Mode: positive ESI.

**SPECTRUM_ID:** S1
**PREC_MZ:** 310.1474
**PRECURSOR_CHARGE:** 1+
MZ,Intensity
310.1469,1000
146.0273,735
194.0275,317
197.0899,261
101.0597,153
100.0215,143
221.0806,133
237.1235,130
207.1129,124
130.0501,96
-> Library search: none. No formula scored well. Low-mass fragments fit 130.0501 C5H8NO3+, 101.0597 C5H9O2+. RT 2.1 min.

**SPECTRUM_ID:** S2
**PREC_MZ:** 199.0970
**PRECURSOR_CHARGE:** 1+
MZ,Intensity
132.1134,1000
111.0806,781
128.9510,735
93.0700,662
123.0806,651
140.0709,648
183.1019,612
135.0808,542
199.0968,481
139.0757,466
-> Ion formula C10H15O4+; adduct and structure open. Confidence 0.99. RT 2.1 min.
Peak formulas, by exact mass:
  m/z 93.0700 C7H9+
  m/z 111.0806 C7H11O+ (C3H4O3 lost)
  m/z 123.0806 C8H11O+ (C2H4O3 lost)
  m/z 135.0808 C9H11O+ (CH2O2 + H2O lost)
  m/z 139.0757 C8H11O2+ (C2H4O2 lost)
  m/z 199.0968 C10H15O4+ (precursor)
Chance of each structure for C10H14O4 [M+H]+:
  1-(2-methyl-5-oxooxolan-2-yl)pentane-1,4-dione, CC(=O)CCC(=O)C1(C)CCC(=O)O1 0.13
  none of these 0.87

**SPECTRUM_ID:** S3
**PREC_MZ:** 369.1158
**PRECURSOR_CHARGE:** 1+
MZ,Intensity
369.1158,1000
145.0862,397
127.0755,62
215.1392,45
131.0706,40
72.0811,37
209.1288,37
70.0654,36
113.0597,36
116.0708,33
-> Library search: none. No formula scored well. Low-mass fragments fit 145.0862 C7H13O3+, 131.0706 C6H11O3+, 127.0755 C7H11O2+, 116.0708 C5H10NO2+, 113.0597 C6H9O2+, 72.0811 C4H10N+, 70.0654 C4H8N+. RT 2.1 min.

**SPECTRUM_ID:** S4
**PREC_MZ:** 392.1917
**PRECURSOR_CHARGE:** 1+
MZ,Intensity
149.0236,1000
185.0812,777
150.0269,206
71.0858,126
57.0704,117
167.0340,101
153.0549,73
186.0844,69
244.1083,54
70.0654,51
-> Best ion formula, uncertain: C17H30NO9+. Confidence 0.60. RT 2.1 min.
Peak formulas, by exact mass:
  m/z 57.0704 C4H9+
  m/z 71.0858 C5H11+
  m/z 149.0236 C8H5O3+
  m/z 153.0549 C8H9O3+
  m/z 167.0340 C8H7O4+
  m/z 185.0812 C9H13O4+

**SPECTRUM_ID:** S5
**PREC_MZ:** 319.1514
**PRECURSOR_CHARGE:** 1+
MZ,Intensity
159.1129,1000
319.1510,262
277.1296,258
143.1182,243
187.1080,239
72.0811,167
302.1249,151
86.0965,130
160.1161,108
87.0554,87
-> Best ion formula, uncertain: C14H19N6O3+. A better scan would help confirm this. Confidence 0.75. RT 2.2 min.
Peak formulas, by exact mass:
  m/z 72.0811 C4H10N+
  m/z 86.0965 C5H12N+
  m/z 87.0554 C3H7N2O+
  m/z 143.1182 C7H15N2O+
  m/z 159.1129 C7H15N2O2+
  m/z 187.1080 C8H15N2O3+
  m/z 277.1296 C13H17N4O3+ (CH2N2 lost)
  m/z 302.1249 C14H16N5O3+ (NH3 lost)
  m/z 319.1510 C14H19N6O3+ (precursor)

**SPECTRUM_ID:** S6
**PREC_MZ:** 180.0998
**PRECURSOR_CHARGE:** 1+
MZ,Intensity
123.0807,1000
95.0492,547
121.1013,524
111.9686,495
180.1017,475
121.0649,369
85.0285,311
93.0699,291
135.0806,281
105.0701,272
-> Ion formula C8H15NNaO2+; adduct and structure open. This ion alone may not settle the call. RT 2.2 min.

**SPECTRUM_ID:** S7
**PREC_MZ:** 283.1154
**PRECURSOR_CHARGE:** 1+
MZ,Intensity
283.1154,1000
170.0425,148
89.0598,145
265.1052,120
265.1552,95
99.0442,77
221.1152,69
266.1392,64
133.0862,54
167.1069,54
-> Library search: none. No formula scored well. Precursor loses H2O to 265.1052. Low-mass fragments fit 133.0862 C6H13O3+, 99.0442 C5H7O2+, 89.0598 C4H9O2+. Commonly read as 133.0862 (polyethylene glycol unit), 89.0598 (polyethylene glycol unit), though other structures fit. RT 2.2 min.

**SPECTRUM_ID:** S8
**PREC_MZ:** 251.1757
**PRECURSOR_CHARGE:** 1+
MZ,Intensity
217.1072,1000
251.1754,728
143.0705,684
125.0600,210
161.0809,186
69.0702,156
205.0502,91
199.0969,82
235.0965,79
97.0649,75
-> Best ion formula, uncertain: C14H23N2O2+. A better scan would help confirm this. Some main peaks are unassigned, so the spectrum may be mixed. RT 2.2 min.

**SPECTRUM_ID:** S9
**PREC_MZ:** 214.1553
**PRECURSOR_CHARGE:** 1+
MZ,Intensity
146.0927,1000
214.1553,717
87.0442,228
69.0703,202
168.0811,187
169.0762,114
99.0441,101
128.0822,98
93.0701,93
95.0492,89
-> Ion C10H20N3O2+, likely [M+H]+ of C10H19N3O2; structure open. Confidence 0.86. RT 2.2 min.
Peak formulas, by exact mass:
  m/z 69.0703 C5H9+
  m/z 87.0442 C4H7O2+
  m/z 93.0701 C7H9+
  m/z 95.0492 C6H7O+
  m/z 99.0441 C5H7O2+
  m/z 128.0822 C5H10N3O+ (C5H10O lost)
  m/z 146.0927 C5H12N3O2+ (C5H8 lost)
  m/z 214.1553 C10H20N3O2+ (precursor)
Chance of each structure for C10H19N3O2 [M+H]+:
  N-(3-carboxypropyl)-N-(3-methyl-2-butenyl) guanidine, CC(C)=CCN(CCCC(=O)O)C(=N)N 0.12
  CC(C)=CCNC(N)=NCCCC(=O)O 0.06
  CC(C)=CCOC(=O)CCCN=C(N)N (in silico) 0.04
  none of these 0.78

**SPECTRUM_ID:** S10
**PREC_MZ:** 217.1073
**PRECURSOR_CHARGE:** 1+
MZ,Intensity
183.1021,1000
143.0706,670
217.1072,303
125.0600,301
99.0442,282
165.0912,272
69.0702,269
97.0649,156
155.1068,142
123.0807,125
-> Ion formula C10H17O5+; adduct and structure open. Confidence 0.92. RT 2.2 min.
Peak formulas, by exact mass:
  m/z 69.0702 C5H9+
  m/z 97.0649 C6H9O+
  m/z 99.0442 C5H7O2+
  m/z 123.0807 C8H11O+ (C2H6O4 lost)
  m/z 125.0600 C7H9O2+ (C3H8O3 lost)
  m/z 143.0706 C7H11O3+ (C3H6O2 lost)
  m/z 155.1068 C9H15O2+ (CH2O3 lost)
  m/z 217.1072 C10H17O5+ (precursor)

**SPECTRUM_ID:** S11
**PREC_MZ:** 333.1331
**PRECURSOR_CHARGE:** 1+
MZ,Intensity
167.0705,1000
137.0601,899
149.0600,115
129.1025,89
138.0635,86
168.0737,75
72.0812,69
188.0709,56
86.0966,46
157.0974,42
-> Best ion formula, uncertain: C18H21O6+. A better scan would help confirm this. Confidence 0.89. RT 2.2 min.
Peak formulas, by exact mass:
  m/z 137.0601 C8H9O2+
  m/z 149.0600 C9H9O2+
  m/z 167.0705 C9H11O3+

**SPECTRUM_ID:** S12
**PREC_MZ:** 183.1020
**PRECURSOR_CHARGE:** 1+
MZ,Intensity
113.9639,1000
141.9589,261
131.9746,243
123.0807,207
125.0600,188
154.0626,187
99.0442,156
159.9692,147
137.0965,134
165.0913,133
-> Ion C10H15O3+, likely [M+H]+ of C10H14O3; structure open. Some main peaks are unassigned, so the spectrum may be mixed. RT 2.2 min.

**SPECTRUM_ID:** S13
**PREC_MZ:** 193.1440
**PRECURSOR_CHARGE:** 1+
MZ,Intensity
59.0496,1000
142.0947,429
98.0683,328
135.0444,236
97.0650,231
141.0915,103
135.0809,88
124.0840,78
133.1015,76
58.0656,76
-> Ion C9H21O4+, likely [M+H]+ of C9H20O4; structure open. Class: Organooxygen compounds. Confidence 0.80. RT 2.2 min.
Peak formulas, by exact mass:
  m/z 59.0496 C3H7O+
  m/z 97.0650 C6H9O+ (C3H12O3 lost)
  m/z 141.0915 C8H13O2+ (CH8O2 lost)

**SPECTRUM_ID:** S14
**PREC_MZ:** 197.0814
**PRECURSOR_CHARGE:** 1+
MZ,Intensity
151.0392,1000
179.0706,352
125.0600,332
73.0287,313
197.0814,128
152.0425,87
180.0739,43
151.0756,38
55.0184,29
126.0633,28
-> Tentatively beta-Hydroxypropiovanillone, COc1cc(C(=O)CCO)ccc1O (C10H12O4, [M+H]+). Class: Organooxygen compounds. Confidence 0.57. RT 2.2 min.
Peak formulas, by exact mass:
  m/z 73.0287 C3H5O2+
  m/z 125.0600 C7H9O2+ (C3H4O2 lost)
  m/z 151.0392 C8H7O3+ (C2H6O lost)
  m/z 179.0706 C10H11O3+ (H2O lost)
  m/z 197.0814 C10H13O4+ (precursor)
Chance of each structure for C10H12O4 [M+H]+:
  beta-Hydroxypropiovanillone, COc1cc(C(=O)CCO)ccc1O 0.57
  3-hydroxy-1-(3-hydroxy-4-methoxyphenyl)propan-1-one, COc1ccc(C(=O)CCO)cc1O 0.03
  none of these 0.40

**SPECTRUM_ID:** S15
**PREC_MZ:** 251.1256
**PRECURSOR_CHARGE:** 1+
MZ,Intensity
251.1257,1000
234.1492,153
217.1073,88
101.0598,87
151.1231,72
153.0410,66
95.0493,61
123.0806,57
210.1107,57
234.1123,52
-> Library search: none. No formula scored well. Low-mass fragments fit 123.0806 C8H11O+, 101.0598 C5H9O2+, 95.0493 C6H7O+. RT 2.3 min.

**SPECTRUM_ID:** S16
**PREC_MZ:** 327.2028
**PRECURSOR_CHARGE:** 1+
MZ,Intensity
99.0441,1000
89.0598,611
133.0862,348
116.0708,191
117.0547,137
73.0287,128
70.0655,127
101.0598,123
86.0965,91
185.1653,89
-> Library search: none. Candidate ion formulas, none certain: C15H27N4O4+ (96% of fragment height). If right, neutral C15H26N4O4, [M+H]+. Assuming C15H27N4O4+: fragments: 185.1653 C10H21N2O+, 117.0547 C5H9O3+, 116.0708 C5H10NO2+, 101.0598 C5H9O2+, 99.0441 C5H7O2+, 86.0965 C5H12N+, 73.0287 C3H5O2+, 70.0655 C4H8N+. RT 2.3 min.

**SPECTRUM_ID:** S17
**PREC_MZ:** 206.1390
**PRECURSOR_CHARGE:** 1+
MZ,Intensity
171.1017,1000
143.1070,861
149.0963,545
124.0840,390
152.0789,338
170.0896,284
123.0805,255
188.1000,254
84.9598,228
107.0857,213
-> Ion C9H20NO4+, likely [M+NH4]+ of C9H16O4; structure open. RT 2.3 min.

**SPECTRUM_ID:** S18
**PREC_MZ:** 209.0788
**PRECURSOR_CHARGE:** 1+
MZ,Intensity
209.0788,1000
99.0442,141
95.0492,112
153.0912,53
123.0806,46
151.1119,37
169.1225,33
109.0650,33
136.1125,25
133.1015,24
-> Best ion formula, uncertain: C9H14NaO4+. Possibly formed in the source. Confidence 0.86. RT 2.3 min.
Peak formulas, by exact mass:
  m/z 95.0492 C6H7O+
  m/z 99.0442 C5H7O2+
  m/z 109.0650 C7H9O+
  m/z 123.0806 C8H11O+ (CH3NaO3 lost)
  m/z 209.0788 C9H14NaO4+ (precursor)

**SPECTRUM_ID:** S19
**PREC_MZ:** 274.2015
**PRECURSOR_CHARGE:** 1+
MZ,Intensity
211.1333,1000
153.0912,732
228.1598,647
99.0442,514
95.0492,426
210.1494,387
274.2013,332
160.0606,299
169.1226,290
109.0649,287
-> Best ion formula, uncertain: C14H28NO4+. Confidence 0.56. RT 2.3 min.
Peak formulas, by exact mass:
  m/z 95.0492 C6H7O+
  m/z 99.0442 C5H7O2+
  m/z 109.0649 C7H9O+
  m/z 160.0606 C6H10NO4+
  m/z 169.1226 C10H17O2+
  m/z 210.1494 C12H20NO2+ (C2H8O2 lost)
  m/z 211.1333 C12H19O3+ (C2H9NO lost)
  m/z 228.1598 C12H22NO3+ (C2H6O lost)
  m/z 274.2013 C14H28NO4+ (precursor)

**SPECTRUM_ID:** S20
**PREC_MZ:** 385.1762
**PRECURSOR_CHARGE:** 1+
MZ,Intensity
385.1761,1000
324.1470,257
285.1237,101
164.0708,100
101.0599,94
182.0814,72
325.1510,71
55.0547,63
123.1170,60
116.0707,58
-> Best ion formula, uncertain: C21H25N2O5+. A better scan would help confirm this. Confidence 0.78. RT 2.3 min.
Peak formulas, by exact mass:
  m/z 55.0547 C4H7+
  m/z 101.0599 C5H9O2+
  m/z 116.0707 C5H10NO2+
  m/z 123.1170 C9H15+
  m/z 164.0708 C9H10NO2+
  m/z 182.0814 C9H12NO3+
  m/z 285.1237 C16H17N2O3+
  m/z 324.1470 C19H20N2O3+•
  m/z 385.1761 C21H25N2O5+ (precursor)

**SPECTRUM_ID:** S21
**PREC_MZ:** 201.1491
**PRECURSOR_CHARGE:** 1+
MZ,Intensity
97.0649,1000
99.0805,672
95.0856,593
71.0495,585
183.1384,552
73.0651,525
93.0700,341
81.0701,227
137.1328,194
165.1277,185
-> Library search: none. No formula scored well. Precursor loses H2O to 183.1384, 2 H2O to 165.1277, CH2O2 + H2O to 137.1328. Low-mass fragments fit 137.1328 C10H17+, 99.0805 C6H11O+, 97.0649 C6H9O+, 95.0856 C7H11+, 81.0701 C6H9+, 73.0651 C4H9O+, 71.0495 C4H7O+. RT 2.3 min.

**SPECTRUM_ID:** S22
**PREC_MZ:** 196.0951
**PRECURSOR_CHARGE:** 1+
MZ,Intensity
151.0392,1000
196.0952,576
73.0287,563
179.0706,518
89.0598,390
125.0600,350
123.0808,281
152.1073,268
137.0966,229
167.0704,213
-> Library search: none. No formula scored well. Low-mass fragments fit 89.0598 C4H9O2+, 73.0287 C3H5O2+. Commonly read as 89.0598 (polyethylene glycol unit), though other structures fit. RT 2.3 min.

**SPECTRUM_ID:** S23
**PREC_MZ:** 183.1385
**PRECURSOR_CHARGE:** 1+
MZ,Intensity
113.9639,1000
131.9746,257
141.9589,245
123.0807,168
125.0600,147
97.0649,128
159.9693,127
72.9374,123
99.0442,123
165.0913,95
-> Ion formula C11H19O2+; adduct and structure open. This ion alone may not settle the call. Some main peaks are unassigned, so the spectrum may be mixed. RT 2.3 min.

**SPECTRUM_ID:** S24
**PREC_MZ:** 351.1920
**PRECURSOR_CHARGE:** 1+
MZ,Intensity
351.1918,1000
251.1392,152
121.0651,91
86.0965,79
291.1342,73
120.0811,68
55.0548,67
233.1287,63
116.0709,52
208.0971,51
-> Best ion formula, uncertain: C18H27N2O5+. Confidence 0.57. RT 2.3 min.
Peak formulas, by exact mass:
  m/z 55.0548 C4H7+
  m/z 86.0965 C5H12N+
  m/z 116.0709 C5H10NO2+
  m/z 120.0811 C8H10N+
  m/z 121.0651 C8H9O+
  m/z 208.0971 C11H14NO3+
  m/z 233.1287 C13H17N2O2+
  m/z 251.1392 C13H19N2O3+
  m/z 291.1342 C15H19N2O4+ (C3H8O lost)
  m/z 351.1918 C18H27N2O5+ (precursor)
Chance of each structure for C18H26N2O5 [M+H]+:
  CC(C)(C)OC(=O)N1CCN(CCOc2ccc(C(=O)O)cc2)CC1 0.10
  CC(C)(C)OC(=O)NC(Cc1ccccc1)C(=O)NCCCC(=O)O 0.04
  none of these 0.86

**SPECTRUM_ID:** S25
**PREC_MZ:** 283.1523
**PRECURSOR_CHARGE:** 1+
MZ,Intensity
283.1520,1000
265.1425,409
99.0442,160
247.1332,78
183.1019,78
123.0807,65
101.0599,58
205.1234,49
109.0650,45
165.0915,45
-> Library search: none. No formula scored well. Precursor loses H2O to 265.1425. Low-mass fragments fit 101.0599 C5H9O2+, 99.0442 C5H7O2+. RT 2.3 min.

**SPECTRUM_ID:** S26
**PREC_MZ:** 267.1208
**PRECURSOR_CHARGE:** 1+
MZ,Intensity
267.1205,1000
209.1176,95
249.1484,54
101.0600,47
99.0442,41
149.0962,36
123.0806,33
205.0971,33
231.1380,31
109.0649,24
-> Ion C12H20NaO5+, likely [M+Na]+ of C12H20O5; structure open. Confidence 0.83. RT 2.4 min.
Peak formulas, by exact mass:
  m/z 99.0442 C5H7O2+
  m/z 101.0600 C5H9O2+
  m/z 109.0649 C7H9O+
  m/z 123.0806 C8H11O+
  m/z 149.0962 C10H13O+
  m/z 209.1176 C12H17O3+ (H3NaO2 lost)
  m/z 267.1205 C12H20NaO5+ (precursor)

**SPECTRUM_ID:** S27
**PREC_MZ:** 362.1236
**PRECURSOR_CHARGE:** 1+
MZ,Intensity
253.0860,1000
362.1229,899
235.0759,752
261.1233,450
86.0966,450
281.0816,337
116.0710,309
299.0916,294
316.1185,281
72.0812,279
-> Tentatively O=C(O)C(Cc1ccc(O)cc1)NC(Cc1ccc(O)c(O)c1)C(=O)O (C18H19NO7, [M+H]+). Confidence 0.52. RT 2.4 min.
Peak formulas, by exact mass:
  m/z 72.0812 C4H10N+
  m/z 86.0966 C5H12N+
  m/z 116.0710 C5H10NO2+
  m/z 235.0759 C16H11O2+
  m/z 253.0860 C16H13O3+
  m/z 281.0816 C17H13O4+ (CH7NO3 lost)
  m/z 299.0916 C17H15O5+ (CH5NO2 lost)
  m/z 316.1185 C17H18NO5+ (CH2O2 lost)
  m/z 362.1229 C18H20NO7+ (precursor)
Chance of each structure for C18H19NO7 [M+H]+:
  O=C(O)C(Cc1ccc(O)cc1)NC(Cc1ccc(O)c(O)c1)C(=O)O 0.52
  NC(=O)C(Cc1ccc(O)c(O)c1)C(Cc1ccc(O)c(O)c1)C(=O)O 0.05
  none of these 0.43

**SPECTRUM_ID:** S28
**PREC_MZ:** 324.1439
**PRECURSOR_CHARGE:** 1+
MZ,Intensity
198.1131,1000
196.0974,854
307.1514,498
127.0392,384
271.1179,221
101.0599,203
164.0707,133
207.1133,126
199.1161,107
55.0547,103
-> Ion C16H22NO6+, likely [M+H]+ of C16H21NO6; structure open. A better scan would help confirm this. Confidence 0.76. RT 2.4 min.
Peak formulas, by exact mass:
  m/z 55.0547 C4H7+
  m/z 101.0599 C5H9O2+
  m/z 127.0392 C6H7O3+
  m/z 164.0707 C9H10NO2+
  m/z 196.0974 C10H14NO3+
  m/z 198.1131 C10H16NO3+
  m/z 271.1179 C13H19O6+ (C3H3N lost)

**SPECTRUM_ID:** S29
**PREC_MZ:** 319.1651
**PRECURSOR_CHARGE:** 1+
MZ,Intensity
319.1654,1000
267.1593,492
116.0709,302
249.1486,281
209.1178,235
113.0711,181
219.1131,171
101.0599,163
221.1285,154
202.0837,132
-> Best ion formula, uncertain: C17H23N2O4+. A better scan would help confirm this. Confidence 0.73. RT 2.4 min.
Peak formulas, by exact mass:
  m/z 101.0599 C5H9O2+
  m/z 113.0711 C5H9N2O+
  m/z 116.0709 C5H10NO2+
  m/z 209.1178 C12H17O3+
  m/z 219.1131 C12H15N2O2+
  m/z 221.1285 C12H17N2O2+ (C5H6O2 lost)
  m/z 249.1486 C15H21O3+ (C2H2N2O lost)
  m/z 319.1654 C17H23N2O4+ (precursor)

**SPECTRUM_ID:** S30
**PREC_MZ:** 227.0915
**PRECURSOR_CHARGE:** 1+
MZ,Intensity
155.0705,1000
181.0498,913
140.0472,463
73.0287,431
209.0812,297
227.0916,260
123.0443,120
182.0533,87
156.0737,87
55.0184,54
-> Likely COc1cc(C(=O)CCO)cc(OC)c1O (C11H14O5, [M+H]+). Class: Organooxygen compounds. Confidence 0.73. RT 2.4 min.
Peak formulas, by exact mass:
  m/z 55.0184 C3H3O+
  m/z 73.0287 C3H5O2+
  m/z 123.0443 C7H7O2+
  m/z 140.0472 C7H8O3+•
  m/z 155.0705 C8H11O3+ (*c1cc(OC)c(O)c(OC)c1)
  m/z 181.0498 C9H9O4+ (C2H6O lost)
  m/z 209.0812 C11H13O4+ (H2O lost)
  m/z 227.0916 C11H15O5+ (precursor)
Chance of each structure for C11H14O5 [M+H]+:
  COc1cc(C(=O)CCO)cc(OC)c1O 0.73
  none of these 0.27

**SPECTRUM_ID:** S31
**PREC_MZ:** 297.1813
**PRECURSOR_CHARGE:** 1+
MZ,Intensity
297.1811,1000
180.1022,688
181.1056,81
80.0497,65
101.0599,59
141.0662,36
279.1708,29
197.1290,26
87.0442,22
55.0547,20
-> Best ion formula, uncertain: C15H25N2O4+. A better scan would help confirm this. Confidence 0.74. RT 2.4 min.
Peak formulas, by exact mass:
  m/z 80.0497 C5H6N+
  m/z 101.0599 C5H9O2+
  m/z 141.0662 C6H9N2O2+
  m/z 180.1022 C10H14NO2+
  m/z 279.1708 C15H23N2O3+ (H2O lost)
  m/z 297.1811 C15H25N2O4+ (precursor)

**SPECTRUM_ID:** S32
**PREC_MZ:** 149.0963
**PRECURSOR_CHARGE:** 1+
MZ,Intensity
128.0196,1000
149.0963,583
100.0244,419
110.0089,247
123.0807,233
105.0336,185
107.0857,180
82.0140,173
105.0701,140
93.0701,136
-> Best ion formula, uncertain: C10H13O+. Possibly formed in the source. RT 2.4 min.

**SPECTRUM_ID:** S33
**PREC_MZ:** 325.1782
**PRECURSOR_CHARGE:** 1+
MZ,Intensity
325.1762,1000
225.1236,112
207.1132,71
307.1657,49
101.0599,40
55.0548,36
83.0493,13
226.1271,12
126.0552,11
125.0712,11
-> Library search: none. No formula scored well. Low-mass fragments fit 125.0712 C6H9N2O+, 101.0599 C5H9O2+, 83.0493 C5H7O+, 55.0548 C4H7+. RT 2.4 min.

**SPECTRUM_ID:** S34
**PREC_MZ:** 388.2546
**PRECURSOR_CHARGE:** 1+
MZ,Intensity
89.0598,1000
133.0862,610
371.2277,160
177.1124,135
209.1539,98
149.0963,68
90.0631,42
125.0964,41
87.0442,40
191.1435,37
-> Likely Octaethylene glycol, OCCOCCOCCOCCOCCOCCOCCOCCO (C16H34O9, [M+NH4]+). Confidence 0.88. RT 2.4 min.
Peak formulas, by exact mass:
  m/z 89.0598 C4H9O2+ (*CCOCCO)
  m/z 125.0964 C8H13O+
  m/z 133.0862 C6H13O3+ (*CCOCCOCCO)
  m/z 149.0963 C10H13O+
  m/z 177.1124 C8H17O4+ (*CCOCCOCCOCCO)
  m/z 209.1539 C13H21O2+
  m/z 371.2277 C16H35O9+ (NH3 lost)
Chance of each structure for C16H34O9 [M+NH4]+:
  Octaethylene glycol, OCCOCCOCCOCCOCCOCCOCCOCCO 0.88
  none of these 0.12

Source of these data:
Species: Homo sapiens
Instrument: Q Exactive
Study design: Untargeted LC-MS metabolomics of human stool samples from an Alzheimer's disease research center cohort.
Sample: material: stool
Study: U19 Stanford ADRC Samples
